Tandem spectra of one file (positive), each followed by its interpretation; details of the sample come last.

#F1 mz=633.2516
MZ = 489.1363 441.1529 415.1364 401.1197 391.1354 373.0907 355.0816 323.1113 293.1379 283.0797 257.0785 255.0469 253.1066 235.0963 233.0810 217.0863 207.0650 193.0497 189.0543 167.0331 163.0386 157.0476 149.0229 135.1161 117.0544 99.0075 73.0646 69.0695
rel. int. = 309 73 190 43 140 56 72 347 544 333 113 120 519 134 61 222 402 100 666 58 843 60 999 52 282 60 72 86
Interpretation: Tentative composition C32H41O13+. RT 18.3 min.
Annotated peaks: 69.0695 C5H9+ | 73.0646 C4H9O+ | 99.0075 C4H3O3+ | 117.0544 C5H9O3+ | 135.1161 C10H15+ | 149.0229 C8H5O3+ | 163.0386 C9H7O3+ | 167.0331 C8H7O4+ | 189.0543 C11H9O3+ | 193.0497 C10H9O4+ | 207.0650 C11H11O4+ | 217.0863 C13H13O3+ | 233.0810 C13H13O4+ | 235.0963 C13H15O4+ | 253.1066 C13H17O5+ | 283.0797 C13H15O7+ | 293.1379 C16H21O5+ | 323.1113 C16H19O7+ | 373.0907 C19H17O8+ | 415.1364 C22H23O8+ | 441.1529 C24H25O8+ (C8H16O5 lost) | 489.1363 C24H25O11+ (C8H16O2 lost)

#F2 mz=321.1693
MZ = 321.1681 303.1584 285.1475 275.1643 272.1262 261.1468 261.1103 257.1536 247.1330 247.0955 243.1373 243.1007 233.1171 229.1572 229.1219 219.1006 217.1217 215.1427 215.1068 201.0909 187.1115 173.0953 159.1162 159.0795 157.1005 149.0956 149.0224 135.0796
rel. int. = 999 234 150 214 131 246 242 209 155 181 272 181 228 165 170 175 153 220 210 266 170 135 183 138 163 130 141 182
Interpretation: Tentative composition C18H25O5+. RT 10.5 min.
Annotated peaks: 135.0796 C9H11O+ (C9H14O4 lost) | 149.0224 C8H5O3+ (C10H20O2 lost) | 149.0956 C10H13O+ (C8H12O4 lost) | 157.1005 C12H13+ (C6H12O5 lost) | 159.0795 C11H11O+ (C7H14O4 lost) | 159.1162 C12H15+ (C6H10O5 lost) | 173.0953 C12H13O+ (C6H12O4 lost) | 187.1115 C13H15O+ (C5H10O4 lost) | 201.0909 C13H13O2+ (C5H12O3 lost) | 215.1068 C14H15O2+ (C4H10O3 lost) | 215.1427 C15H19O+ (C3H6O4 lost) | 217.1217 C14H17O2+ (C4H8O3 lost) | 219.1006 C13H15O3+ (C5H10O2 lost) | 229.1219 C15H17O2+ (C3H8O3 lost) | 229.1572 C16H21O+ (C2H4O4 lost) | 233.1171 C14H17O3+ (C4H8O2 lost) | 243.1007 C15H15O3+ (C3H10O2 lost) | 243.1373 C16H19O2+ (C2H6O3 lost) | 247.0955 C14H15O4+ (C4H10O lost) | 247.1330 C15H19O3+ (C3H6O2 lost) | 257.1536 C17H21O2+ (CH2O2 + H2O lost) | 275.1643 C17H23O3+ (CH2O2 lost) | 285.1475 C18H21O3+ (2 H2O lost) | 303.1584 C18H23O4+ (H2O lost) | 321.1681 precursor

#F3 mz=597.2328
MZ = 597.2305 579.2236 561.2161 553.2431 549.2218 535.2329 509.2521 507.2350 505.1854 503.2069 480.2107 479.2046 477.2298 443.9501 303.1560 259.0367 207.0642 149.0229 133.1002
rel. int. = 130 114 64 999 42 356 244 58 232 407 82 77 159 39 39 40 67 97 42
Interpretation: Tentative composition C33H33N4O7+. RT 18.0 min.
Annotated peaks: 133.1002 C10H13+ | 149.0229 C8H5O3+ | 207.0642 C11H11O4+ | 477.2298 C32H31NO3+• | 503.2069 C31H27N4O3+ (C2H6O4 lost) | 505.1854 C30H25N4O4+ (C3H8O3 lost) | 509.2521 C31H33N4O3+ (C2O4 lost) | 535.2329 C32H31N4O4+ (CH2O3 lost) | 553.2431 C32H33N4O5+ (CO2 lost) | 579.2236 C33H31N4O6+ (H2O lost) | 597.2305 precursor

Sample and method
Source given for the study: environmental samples
Acquired on: Q Exactive
Preparation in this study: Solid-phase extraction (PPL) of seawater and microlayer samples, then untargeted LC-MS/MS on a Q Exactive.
Run details: extract: solid-phase extraction (PPL); setting: seaspray mesocosm; material: dissolved organic matter
Project: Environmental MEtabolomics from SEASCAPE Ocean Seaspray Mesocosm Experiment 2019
